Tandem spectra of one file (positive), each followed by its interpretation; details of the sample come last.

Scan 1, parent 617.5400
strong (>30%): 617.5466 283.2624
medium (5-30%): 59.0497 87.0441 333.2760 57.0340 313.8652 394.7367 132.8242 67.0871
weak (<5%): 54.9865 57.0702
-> Small ions: 87.0441 C4H7O2+, 59.0497 C3H7O+, 57.0702 C4H9+, 57.0340 C3H5O+. Elutes at 7.1 min.

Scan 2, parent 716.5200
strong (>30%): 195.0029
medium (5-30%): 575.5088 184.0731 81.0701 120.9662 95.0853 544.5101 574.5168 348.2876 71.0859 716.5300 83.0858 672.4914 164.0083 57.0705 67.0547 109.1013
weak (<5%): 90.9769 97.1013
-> Composition C39H75NO8P+; not identified further. This scan alone may not settle the call. Elutes at 7.7 min.

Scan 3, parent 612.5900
strong (>30%): 311.2910 265.2519 [C18H33O+] 247.2421 [C18H31+] 135.1165 [C10H15+] 57.0339 [C3H5O+] 95.0853 [C7H11+] 97.1013 [C7H13+] 59.0497 [C3H7O+] 121.1013 [C9H13+] 81.0701 [C6H9+] 69.0703 [C5H9+] 57.0704 [C4H9+]
medium (5-30%): 111.1168 [C8H15+] 83.0858 [C6H11+] 97.0648 [C6H9O+] 109.1015 [C8H13+] 149.1326 [C11H17+] 71.0859 [C5H11+] 107.0855 [C8H11+] 282.2769 87.0442 [C4H7O2+] 123.1170 [C9H15+] 111.0803 [C7H11O+] 163.1485 [C12H19+] 310.3081 67.0547 [C5H7+] 283.2832 93.0698 [C7H9+] 447.3423 99.0804 [C6H11O+] 85.1014 [C6H13+] 125.0966 [C8H13O+] 137.1330 [C10H17+] 153.1278 [C10H17O+] 117.0913 [C6H13O2+] 210.2656
-> Likely formula C38H74O4 ([M+NH4]+, ion C38H78NO4+). (p = 0.97). Elutes at 7.3 min.

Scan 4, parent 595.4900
strong (>30%): 95.0856 [C7H11+] 81.0701 [C6H9+] 109.1014 [C8H13+] 67.0546 [C5H7+] 121.1015 [C9H13+] 97.1013 [C7H13+] 69.0703 [C5H9+] 311.3138 559.4737 [C36H63O4+] 93.0700 [C7H9+] 83.0858 [C6H11+] 279.2317 [C18H31O2+] 123.1171 [C9H15+]
medium (5-30%): 119.0859 [C9H11+] 147.1170 [C11H15+] 405.3714 [C27H49O2+] 560.4744 107.0855 [C8H11+] 71.0859 [C5H11+] 139.1117 [C9H15O+] 57.0704 [C4H9+] 310.3113 135.1168 [C10H15+] 133.1011 [C10H13+] 175.1481 [C13H19+] 105.0700 [C8H9+] 161.1327 [C12H17+] 391.3584 [C26H47O2+] 149.1326 [C11H17+] 447.3469 125.0959 [C8H13O+] 111.1169 [C8H15+] 131.0857 [C10H11+] 203.1280 [C10H19O4+] 163.1474 [C12H19+] 97.0649 [C6H9O+]
-> Ion formula probably C36H67O6+. Elutes at 6.2 min.

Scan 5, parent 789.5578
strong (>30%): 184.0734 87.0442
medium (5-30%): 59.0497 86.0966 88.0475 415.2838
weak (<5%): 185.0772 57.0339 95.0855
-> Small ions: 87.0442 C4H7O2+, 86.0966 C5H12N+, 59.0497 C3H7O+. Elutes at 6.1 min.

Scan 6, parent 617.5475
strong (>30%): 617.5470 [precursor]
medium (5-30%): 87.0443 [C4H7O2+] 333.2768 [C20H38NaO2+]
weak (<5%): 59.0495 [C3H7O+] 117.0910 [C6H13O2+] 514.5441 516.4916 [C35H64O2+•] 235.1316 451.8705 79.8793 120.0018 51.9757 58.9508
-> Likely formula C38H74O4 ([M+Na]+, ion C38H74NaO4+). Another ion of the same compound would help confirm this. (p = 0.88). Elutes at 7.4 min.

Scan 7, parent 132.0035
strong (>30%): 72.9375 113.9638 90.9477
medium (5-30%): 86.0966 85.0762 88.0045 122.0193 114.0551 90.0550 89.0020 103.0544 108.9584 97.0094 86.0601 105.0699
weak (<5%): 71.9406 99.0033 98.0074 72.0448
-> Unassigned. Elutes at 8.5 min.

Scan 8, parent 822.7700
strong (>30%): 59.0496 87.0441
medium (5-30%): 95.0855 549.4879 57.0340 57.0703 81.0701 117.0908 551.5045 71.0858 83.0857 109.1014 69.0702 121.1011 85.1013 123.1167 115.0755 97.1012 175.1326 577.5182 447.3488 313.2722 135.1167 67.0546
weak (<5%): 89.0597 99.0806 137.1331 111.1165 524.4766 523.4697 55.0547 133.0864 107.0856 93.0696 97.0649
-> Small ions: 135.1167 C10H15+, 123.1167 C9H15+, 121.1011 C9H13+, 109.1014 C8H13+, 97.1012 C7H13+, 95.0855 C7H11+, 87.0441 C4H7O2+, 85.1013 C6H13+, 83.0857 C6H11+, 81.0701 C6H9+, 71.0858 C5H11+, 69.0702 C5H9+, 67.0546 C5H7+, 59.0496 C3H7O+, 57.0703 C4H9+, 57.0340 C3H5O+. Elutes at 6.7 min.

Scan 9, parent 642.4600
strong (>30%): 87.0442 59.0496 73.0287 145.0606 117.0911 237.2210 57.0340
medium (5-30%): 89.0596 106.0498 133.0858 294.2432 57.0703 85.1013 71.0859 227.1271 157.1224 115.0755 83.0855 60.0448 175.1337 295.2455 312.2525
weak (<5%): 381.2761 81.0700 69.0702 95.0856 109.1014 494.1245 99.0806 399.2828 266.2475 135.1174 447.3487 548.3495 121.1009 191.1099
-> Candidate ion formulas, none certain: C35H64NO9+ (94% of fragment height). Small ions: 145.0606 C5H9N2O3+, 106.0498 C3H8NO3+, 89.0596 C4H9O2+, 87.0442 C4H7O2+, 85.1013 C6H13+, 83.0855 C6H11+, 73.0287 C3H5O2+, 71.0859 C5H11+, 60.0448 C2H6NO+, 59.0496 C3H7O+, 57.0703 C4H9+, 57.0340 C3H5O+. Possible markers: 89.0596 (polyethylene glycol unit). Elutes at 6.7 min.

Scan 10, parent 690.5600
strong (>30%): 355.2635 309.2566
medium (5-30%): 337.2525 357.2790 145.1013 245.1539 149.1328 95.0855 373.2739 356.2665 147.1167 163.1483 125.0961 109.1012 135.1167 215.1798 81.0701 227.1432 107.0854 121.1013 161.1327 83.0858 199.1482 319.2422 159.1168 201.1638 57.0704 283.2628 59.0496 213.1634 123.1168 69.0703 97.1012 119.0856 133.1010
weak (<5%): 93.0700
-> Small ions: 163.1483 C12H19+, 161.1327 C12H17+, 159.1168 C12H15+, 149.1328 C11H17+, 147.1167 C11H15+, 145.1013 C11H13+, 135.1167 C10H15+, 133.1010 C10H13+, 123.1168 C9H15+, 121.1013 C9H13+, 119.0856 C9H11+, 109.1012 C8H13+, 107.0854 C8H11+, 97.1012 C7H13+, 95.0855 C7H11+, 83.0858 C6H11+, 81.0701 C6H9+, 69.0703 C5H9+, 59.0496 C3H7O+, 57.0704 C4H9+. Elutes at 6.3 min.

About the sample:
Mass spectrometer: Q Exactive
Method: C18 positive ESI, Q Exactive
Run type: blank
Project: Amerindians UrbanizationGradient
Repository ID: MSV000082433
